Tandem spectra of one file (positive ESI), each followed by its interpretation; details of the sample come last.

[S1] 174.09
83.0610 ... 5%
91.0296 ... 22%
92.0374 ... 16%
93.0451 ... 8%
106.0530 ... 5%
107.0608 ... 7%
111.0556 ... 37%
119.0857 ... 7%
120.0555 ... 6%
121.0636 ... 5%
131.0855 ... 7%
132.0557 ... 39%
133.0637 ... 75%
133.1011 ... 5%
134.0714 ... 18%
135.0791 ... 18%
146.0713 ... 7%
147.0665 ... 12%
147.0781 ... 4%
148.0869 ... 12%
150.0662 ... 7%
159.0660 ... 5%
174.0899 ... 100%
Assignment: Small ions: 147.0665 C7H7N4+, 146.0713 C8H8N3+, 134.0714 C7H8N3+, 132.0557 C7H6N3+, 131.0855 C10H11+, 120.0555 C6H6N3+, 119.0857 C9H11+, 107.0608 C6H7N2+. No confident formula. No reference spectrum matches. tR 614 s.

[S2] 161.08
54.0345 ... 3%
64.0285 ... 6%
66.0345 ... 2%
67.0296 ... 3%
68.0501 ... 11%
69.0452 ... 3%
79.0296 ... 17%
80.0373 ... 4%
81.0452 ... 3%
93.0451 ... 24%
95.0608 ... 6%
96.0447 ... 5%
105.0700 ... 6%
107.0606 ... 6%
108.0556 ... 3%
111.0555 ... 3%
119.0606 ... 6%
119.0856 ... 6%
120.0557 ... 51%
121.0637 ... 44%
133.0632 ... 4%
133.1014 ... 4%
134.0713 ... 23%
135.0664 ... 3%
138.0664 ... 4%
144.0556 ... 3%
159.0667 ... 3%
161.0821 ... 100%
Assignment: Small ions: 108.0556 C5H6N3+, 107.0606 C6H7N2+, 96.0447 C5H6NO+, 95.0608 C5H7N2+, 93.0451 C5H5N2+, 81.0452 C4H5N2+, 79.0296 C4H3N2+, 69.0452 C3H5N2+, 68.0501 C4H6N+, 67.0296 C3H3N2+, 54.0345 C3H4N+. No confident formula. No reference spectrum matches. tR 615 s.

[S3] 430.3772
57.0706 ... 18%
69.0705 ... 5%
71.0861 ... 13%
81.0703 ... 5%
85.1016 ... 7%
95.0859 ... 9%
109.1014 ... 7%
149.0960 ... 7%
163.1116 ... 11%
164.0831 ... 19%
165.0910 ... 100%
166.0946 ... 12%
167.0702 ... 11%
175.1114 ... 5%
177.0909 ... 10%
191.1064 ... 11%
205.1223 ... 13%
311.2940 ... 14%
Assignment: Small ions: 163.1116 C11H15O+, 149.0960 C10H13O+, 109.1014 C8H13+, 95.0859 C7H11+, 85.1016 C6H13+, 81.0703 C6H9+, 71.0861 C5H11+, 69.0705 C5H9+. No confident formula. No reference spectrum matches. tR 615 s.

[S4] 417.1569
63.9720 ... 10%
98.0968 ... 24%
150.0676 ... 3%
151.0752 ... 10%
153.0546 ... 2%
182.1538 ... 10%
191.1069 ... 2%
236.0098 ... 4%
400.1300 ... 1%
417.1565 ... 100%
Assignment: Small ions: 153.0546 C8H9O3+, 98.0968 C6H12N+. No confident formula. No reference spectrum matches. tR 615 s.

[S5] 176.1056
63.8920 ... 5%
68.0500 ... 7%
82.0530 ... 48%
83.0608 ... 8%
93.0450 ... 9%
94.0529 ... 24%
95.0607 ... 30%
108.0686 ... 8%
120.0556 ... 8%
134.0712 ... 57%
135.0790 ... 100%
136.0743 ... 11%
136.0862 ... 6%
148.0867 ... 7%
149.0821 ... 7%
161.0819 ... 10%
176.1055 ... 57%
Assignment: Small ions: 149.0821 C7H9N4+, 148.0867 C8H10N3+, 134.0712 C7H8N3+, 120.0556 C6H6N3+, 68.0500 C4H6N+. No confident formula. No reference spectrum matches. tR 616 s.

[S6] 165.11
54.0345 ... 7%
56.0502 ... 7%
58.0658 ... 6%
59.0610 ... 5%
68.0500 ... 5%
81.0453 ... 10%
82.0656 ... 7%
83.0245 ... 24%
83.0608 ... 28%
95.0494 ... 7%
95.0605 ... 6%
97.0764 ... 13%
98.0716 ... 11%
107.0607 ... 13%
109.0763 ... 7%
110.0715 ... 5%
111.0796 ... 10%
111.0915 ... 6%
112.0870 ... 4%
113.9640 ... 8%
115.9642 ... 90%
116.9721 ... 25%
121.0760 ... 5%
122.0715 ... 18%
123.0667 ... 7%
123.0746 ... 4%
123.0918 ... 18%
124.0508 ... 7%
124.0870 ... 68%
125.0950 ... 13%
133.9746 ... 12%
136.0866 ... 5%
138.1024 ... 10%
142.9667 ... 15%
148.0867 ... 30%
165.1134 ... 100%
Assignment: Small ions: 111.0915 C6H11N2+, 98.0716 C4H8N3+, 97.0764 C5H9N2+, 83.0608 C4H7N2+, 82.0656 C5H8N+, 68.0500 C4H6N+, 59.0610 C2H7N2+, 54.0345 C3H4N+. No confident formula. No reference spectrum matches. tR 616 s.

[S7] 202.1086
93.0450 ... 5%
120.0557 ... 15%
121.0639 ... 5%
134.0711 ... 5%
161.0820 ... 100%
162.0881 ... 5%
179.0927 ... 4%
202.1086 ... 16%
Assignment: Small ions: 161.0820 C8H9N4+, 120.0557 C6H6N3+, 93.0450 C5H5N2+. No confident formula. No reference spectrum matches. tR 617 s.

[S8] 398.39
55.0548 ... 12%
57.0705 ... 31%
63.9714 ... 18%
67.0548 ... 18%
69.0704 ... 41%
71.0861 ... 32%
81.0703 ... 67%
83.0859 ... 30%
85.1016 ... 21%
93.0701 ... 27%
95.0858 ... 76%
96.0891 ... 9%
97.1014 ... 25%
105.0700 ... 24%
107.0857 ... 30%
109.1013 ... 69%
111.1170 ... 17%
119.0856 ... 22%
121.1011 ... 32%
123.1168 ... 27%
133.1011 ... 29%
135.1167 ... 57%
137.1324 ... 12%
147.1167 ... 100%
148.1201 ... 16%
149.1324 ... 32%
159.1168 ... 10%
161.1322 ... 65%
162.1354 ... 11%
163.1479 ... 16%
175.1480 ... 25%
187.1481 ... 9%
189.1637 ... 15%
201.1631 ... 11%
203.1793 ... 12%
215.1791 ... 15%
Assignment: Small ions: 163.1479 C12H19+, 161.1322 C12H17+, 159.1168 C12H15+, 149.1324 C11H17+, 147.1167 C11H15+, 137.1324 C10H17+, 135.1167 C10H15+, 133.1011 C10H13+, 123.1168 C9H15+, 119.0856 C9H11+, 111.1170 C8H15+, 109.1013 C8H13+, 107.0857 C8H11+, 105.0700 C8H9+, 97.1014 C7H13+, 95.0858 C7H11+, 93.0701 C7H9+, 85.1016 C6H13+, 83.0859 C6H11+, 81.0703 C6H9+, 71.0861 C5H11+, 69.0704 C5H9+, 67.0548 C5H7+, 57.0705 C4H9+, 55.0548 C4H7+. No confident formula. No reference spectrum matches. tR 617 s.

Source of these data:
Organism: Euphorbiaceae
MS platform: Q-Exactive Plus
Preparation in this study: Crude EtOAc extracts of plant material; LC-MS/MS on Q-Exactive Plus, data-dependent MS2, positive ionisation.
Setting: New Caledonia
Extract: ethyl acetate
Method: Q-Exactive Plus, ddMS2, positive mode
Material: plant crude extract
Title: New Caledonian Euphorbiaceae part2
MassIVE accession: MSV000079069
